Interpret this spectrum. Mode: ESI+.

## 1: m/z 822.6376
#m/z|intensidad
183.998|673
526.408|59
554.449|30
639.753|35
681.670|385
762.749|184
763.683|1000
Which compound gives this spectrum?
Ion formula C48H89NO7P+; adduct and structure open. A better scan would help confirm this. tR 60.6 min.

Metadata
Source: Homo sapiens
Instrument: LTQ Orbitrap Velos
Study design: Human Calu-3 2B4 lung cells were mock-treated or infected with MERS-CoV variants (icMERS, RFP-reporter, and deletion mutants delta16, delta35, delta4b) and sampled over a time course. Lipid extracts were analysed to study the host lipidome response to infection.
Method: lipidomics, positive mode
Treatment: MERS-CoV delta35 mutant infection
Time: 24 hours
Material: Calu-3 2B4 cells
Title: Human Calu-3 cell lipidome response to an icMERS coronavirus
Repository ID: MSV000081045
